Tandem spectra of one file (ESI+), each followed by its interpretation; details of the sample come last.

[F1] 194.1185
{"productMz": [58.0656, 83.1095, 107.0496, 135.0446, 142.9774, 153.1048, 170.9737, 194.1179], "ab": [296, 49, 218, 999, 78, 61, 77, 932], "ann": ["C3H8N+", "", "C7H7O+", "C8H7O2+", "", "", "", "C11H16NO2+ precursor"]}
Annotation: [M]+ of C11H16NO2; best candidate, uncertain: (4-carboxyphenyl)methyl-trimethylazanium, C[N+](C)(C)Cc1ccc(C(=O)O)cc1. Confidence 0.57. RT = 5.0 min.
Candidates for C11H16NO2 [M]+, with the chance of each: (4-carboxyphenyl)methyl-trimethylazanium, C[N+](C)(C)Cc1ccc(C(=O)O)cc1 (0.57) | (3-carboxyphenyl)methyl-trimethylazanium, C[N+](C)(C)Cc1cccc(C(=O)O)c1 (0.06) | none of these (0.37)

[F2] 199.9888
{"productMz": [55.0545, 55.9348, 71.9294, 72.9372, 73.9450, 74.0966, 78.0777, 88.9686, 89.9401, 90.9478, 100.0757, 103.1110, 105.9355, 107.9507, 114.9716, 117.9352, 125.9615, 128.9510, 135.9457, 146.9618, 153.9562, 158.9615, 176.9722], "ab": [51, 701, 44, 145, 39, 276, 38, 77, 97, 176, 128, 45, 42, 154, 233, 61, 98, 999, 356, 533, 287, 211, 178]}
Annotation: Likely inorganic or metal-containing ion. Confidence 0.80. RT = 4.8 min

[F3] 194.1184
{"productMz": [58.0655, 82.9331, 105.0764, 107.0493, 109.0209, 135.0443, 141.9711, 142.9786, 149.0605, 170.9734, 194.1179], "ab": [222, 81, 52, 156, 53, 827, 89, 71, 55, 95, 999], "ann": ["C3H8N+", "", "", "C7H7O+", "", "C8H7O2+", "", "", "C9H9O2+", "", "C11H16NO2+ precursor"]}
Annotation: [M]+ of C11H16NO2; best candidate, uncertain: (4-carboxyphenyl)methyl-trimethylazanium, C[N+](C)(C)Cc1ccc(C(=O)O)cc1. Confidence 0.55. RT = 4.6 min.
Candidates for C11H16NO2 [M]+, with the chance of each: (4-carboxyphenyl)methyl-trimethylazanium, C[N+](C)(C)Cc1ccc(C(=O)O)cc1 (0.55) | (3-carboxyphenyl)methyl-trimethylazanium, C[N+](C)(C)Cc1cccc(C(=O)O)c1 (0.06) | none of these (0.39)

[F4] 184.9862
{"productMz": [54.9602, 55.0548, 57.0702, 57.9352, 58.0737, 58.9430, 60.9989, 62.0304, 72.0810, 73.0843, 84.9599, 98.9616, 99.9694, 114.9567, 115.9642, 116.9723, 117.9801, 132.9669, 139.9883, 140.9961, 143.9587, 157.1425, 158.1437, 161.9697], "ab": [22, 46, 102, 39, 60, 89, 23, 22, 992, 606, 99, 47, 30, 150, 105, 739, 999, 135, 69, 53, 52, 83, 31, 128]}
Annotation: Likely inorganic or metal-containing ion. Confidence 0.80. RT = 5.1 min

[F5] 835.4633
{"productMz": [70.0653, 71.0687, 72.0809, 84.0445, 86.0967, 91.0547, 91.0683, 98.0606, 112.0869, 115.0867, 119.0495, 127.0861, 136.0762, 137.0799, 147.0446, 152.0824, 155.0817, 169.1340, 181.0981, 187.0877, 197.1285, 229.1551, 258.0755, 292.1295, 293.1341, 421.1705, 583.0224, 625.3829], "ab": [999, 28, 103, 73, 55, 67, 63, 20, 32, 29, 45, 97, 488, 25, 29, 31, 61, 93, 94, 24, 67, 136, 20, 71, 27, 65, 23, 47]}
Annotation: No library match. Formula: undetermined. By mass alone: 136.0762 C8H10NO+, 91.0547 C7H7+, 86.0967 C5H12N+, 84.0445 C4H6NO+, 72.0809 C4H10N+, 70.0653 C4H8N+. Often a marker: 136.0762 (tyrosine immonium), 70.0653 (proline immonium); isomers are possible. RT = 4.8 min

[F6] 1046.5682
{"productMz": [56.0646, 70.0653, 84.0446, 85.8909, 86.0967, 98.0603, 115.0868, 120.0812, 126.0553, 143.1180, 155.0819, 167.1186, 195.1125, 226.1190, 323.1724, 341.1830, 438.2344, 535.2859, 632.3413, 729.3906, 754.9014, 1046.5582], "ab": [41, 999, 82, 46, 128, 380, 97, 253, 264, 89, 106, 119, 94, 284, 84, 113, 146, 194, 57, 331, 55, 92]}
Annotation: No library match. Formula: undetermined. By mass alone: 167.1186 C9H15N2O+, 120.0812 C8H10N+, 115.0868 C5H11N2O+, 86.0967 C5H12N+, 84.0446 C4H6NO+, 70.0653 C4H8N+. Often a marker: 120.0812 (phenylalanine immonium), 70.0653 (proline immonium); isomers are possible. RT = 4.5 min

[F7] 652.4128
{"productMz": [70.0653, 87.0442, 89.0599, 131.0713, 133.0863, 177.1124, 221.1392, 265.1653, 309.1883, 310.8557, 596.1624, 611.9740, 635.3857, 652.4100], "ab": [62, 145, 999, 44, 634, 243, 63, 56, 49, 40, 44, 45, 106, 67], "ann": ["", "C4H7O2+", "C4H9O2+", "C6H11O3+", "C6H13O3+", "C8H17O4+", "C10H21O5+", "C12H25O6+", "", "", "", "", "C28H59O15+", "C28H62NO15+ precursor"]}
Annotation: Ion formula probably C28H62NO15+. Confidence 0.90. RT = 4.5 min

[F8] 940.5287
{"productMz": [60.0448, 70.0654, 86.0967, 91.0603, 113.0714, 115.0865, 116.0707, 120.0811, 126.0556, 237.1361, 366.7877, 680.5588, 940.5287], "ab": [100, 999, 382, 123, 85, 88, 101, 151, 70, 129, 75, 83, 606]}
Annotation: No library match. Formula: undetermined. By mass alone: 126.0556 C6H8NO2+, 120.0811 C8H10N+, 116.0707 C5H10NO2+, 115.0865 C5H11N2O+, 113.0714 C5H9N2O+, 86.0967 C5H12N+, 70.0654 C4H8N+, 60.0448 C2H6NO+. Often a marker: 120.0811 (phenylalanine immonium), 86.0967 (leucine or isoleucine immonium), 70.0654 (proline immonium); isomers are possible. RT = 4.9 min

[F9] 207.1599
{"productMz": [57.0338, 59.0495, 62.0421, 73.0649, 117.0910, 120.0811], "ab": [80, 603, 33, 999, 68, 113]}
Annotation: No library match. Candidate ion formulas, none certain: C10H23O4+ (score 0.84, explains 82%). If right, neutral C10H22O4, [M+H]+. If C10H23O4+: fragment formulas: 117.0910 C6H13O2+, 73.0649 C4H9O+, 59.0495 C3H7O+, 57.0338 C3H5O+. RT = 4.6 min

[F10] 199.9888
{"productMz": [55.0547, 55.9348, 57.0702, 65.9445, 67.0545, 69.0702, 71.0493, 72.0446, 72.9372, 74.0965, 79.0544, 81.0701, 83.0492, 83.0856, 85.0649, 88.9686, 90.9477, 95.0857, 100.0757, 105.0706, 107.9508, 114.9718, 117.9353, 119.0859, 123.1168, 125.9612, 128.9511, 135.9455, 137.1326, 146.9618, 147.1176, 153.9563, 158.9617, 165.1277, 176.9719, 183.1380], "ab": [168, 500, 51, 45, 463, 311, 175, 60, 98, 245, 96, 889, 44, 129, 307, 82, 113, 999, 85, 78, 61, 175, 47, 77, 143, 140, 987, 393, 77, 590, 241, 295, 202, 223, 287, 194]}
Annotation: Reads as iron adduct ion (FeC5H8N2O3+). Confidence 0.97. RT = 5.2 min

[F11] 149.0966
{"productMz": [65.0388, 79.0545, 95.0494, 105.0337, 105.0699, 109.0651, 116.0620, 121.0286, 121.0398, 121.1014, 149.0965], "ab": [70, 27, 28, 39, 44, 27, 38, 101, 38, 33, 999], "ann": ["C5H5+", "C6H7+", "C6H7O+", "C7H5O+", "C8H9+", "C7H9O+", "C9H8+•", "", "", "C9H13+", "C10H13O+ precursor"]}
Annotation: Ion formula C10H13O+; adduct and structure open. Confidence 0.98. RT = 5.1 min.
Candidates, with the chance of each: 4-butoxyphenol, CCCCOc1ccc(O)cc1 as [M+H-H2O]+ (0.12) | Cuminaldehyde, CC(C)c1ccc(C=O)cc1 as [M+H]+ (0.04) | none of these (0.84)

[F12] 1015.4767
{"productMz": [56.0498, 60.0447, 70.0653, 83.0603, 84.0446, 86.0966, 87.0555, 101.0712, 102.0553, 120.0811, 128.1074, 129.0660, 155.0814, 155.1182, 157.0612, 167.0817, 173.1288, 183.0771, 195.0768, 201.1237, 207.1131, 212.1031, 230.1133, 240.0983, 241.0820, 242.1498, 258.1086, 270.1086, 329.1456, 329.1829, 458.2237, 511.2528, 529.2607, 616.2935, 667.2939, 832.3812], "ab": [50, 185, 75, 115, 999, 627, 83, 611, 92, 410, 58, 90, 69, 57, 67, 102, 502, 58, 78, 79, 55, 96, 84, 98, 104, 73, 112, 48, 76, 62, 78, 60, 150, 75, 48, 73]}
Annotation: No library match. Formula: undetermined. By mass alone: 157.0612 C6H9N2O3+, 129.0660 C5H9N2O2+, 120.0811 C8H10N+, 102.0553 C4H8NO2+, 101.0712 C4H9N2O+, 87.0555 C3H7N2O+, 86.0966 C5H12N+, 84.0446 C4H6NO+, 83.0603 C4H7N2+, 70.0653 C4H8N+, 60.0447 C2H6NO+. Often a marker: 120.0811 (phenylalanine immonium), 86.0966 (leucine or isoleucine immonium), 84.0446 (glutamate or glutamine fragment); isomers are possible. RT = 4.5 min

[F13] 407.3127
{"productMz": [52.9845, 55.0547, 67.0544, 76.0394, 79.0543, 81.0701, 83.0493, 83.0855, 91.0615, 93.0700, 95.0858, 97.0648, 107.0854, 109.1011, 121.1013, 123.1167, 131.0738, 133.1014, 135.1175, 229.1310, 233.1906, 251.2010, 308.2231, 326.2329, 344.2419, 362.2539], "ab": [29, 34, 154, 348, 67, 204, 38, 53, 52, 113, 267, 51, 88, 159, 111, 81, 35, 44, 46, 44, 80, 175, 217, 999, 125, 107], "ann": ["", "", "C5H7+", "C2H6NO2+", "C6H7+", "C6H9+", "", "C6H11+", "", "C7H9+", "C7H11+", "C6H9O+", "C8H11+", "C8H13+", "C9H13+", "C9H15+", "", "C10H13+", "C10H15+", "", "", "", "C18H30NO3+", "C18H32NO4+", "C18H34NO5+", "C18H36NO6+"]}
Annotation: Ion formula probably C20H43N2O6+. Confidence 0.74. RT = 4.7 min.
Candidates for C20H39NO6 [M+NH4]+, with the chance of each: O=C(O)CCCNC(=O)CCCCCCCC(O)C(O)CCCCCCO (in silico) (0.09) | O=C(O)CNC(=O)CCCCCCCC(O)C(O)CCCCCCCCO (in silico) (0.04) | none of these (0.87)

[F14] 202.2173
{"productMz": [57.0702, 58.0384, 64.9520, 78.9135, 84.0670, 86.0964, 91.0680, 96.0956, 100.1125, 114.9576, 116.8506, 142.1227, 142.1595, 149.1328, 202.2172], "ab": [65, 35, 51, 36, 39, 67, 67, 42, 238, 42, 42, 67, 999, 65, 681], "ann": ["C4H9+", "", "", "", "", "C5H12N+", "", "", "C6H14N+", "", "", "", "C9H20N+", "", "C12H28NO+ precursor"]}
Annotation: C12H28NO+; most likely C12H27NO as [M+H]+. No structure assigned. This scan alone may not settle the call. Confidence 0.84. RT = 4.9 min

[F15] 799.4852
{"productMz": [70.0654, 86.0965, 112.0872, 155.0816, 169.0950, 169.1084, 178.8236, 183.1501, 197.1046, 250.1545, 379.2515, 476.1654, 515.8701, 799.4828], "ab": [779, 99, 224, 93, 50, 258, 51, 104, 84, 55, 63, 58, 77, 999], "ann": ["C4H8N+", "C5H12N+", "C5H10N3+", "C7H11N2O2+", "", "C7H13N4O+", "", "C10H19N2O+", "C8H13N4O2+", "C13H20N3O2+", "", "C17H26N5O11+", "", "C38H67N6O12+ precursor"]}
Annotation: Ion formula probably C38H67N6O12+. This ion alone may not settle the call. Confidence 0.57. RT = 4.6 min

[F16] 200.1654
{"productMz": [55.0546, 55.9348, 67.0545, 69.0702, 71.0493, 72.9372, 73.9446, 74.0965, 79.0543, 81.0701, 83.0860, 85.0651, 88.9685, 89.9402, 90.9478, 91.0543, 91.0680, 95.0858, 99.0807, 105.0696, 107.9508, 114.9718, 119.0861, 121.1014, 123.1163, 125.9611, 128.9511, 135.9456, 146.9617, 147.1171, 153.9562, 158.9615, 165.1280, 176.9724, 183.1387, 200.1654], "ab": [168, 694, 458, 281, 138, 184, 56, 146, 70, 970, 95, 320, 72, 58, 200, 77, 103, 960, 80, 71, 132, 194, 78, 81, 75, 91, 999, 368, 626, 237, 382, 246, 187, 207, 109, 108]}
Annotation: Ion formula probably C11H22NO2+. Some main peaks are unassigned, so the spectrum may be mixed. RT = 5.2 min

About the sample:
Sample origin: Homo sapiens
Mass spectrometer: Q Exactive
Treatment: before Trikafta
Clinical group: cystic fibrosis
Title: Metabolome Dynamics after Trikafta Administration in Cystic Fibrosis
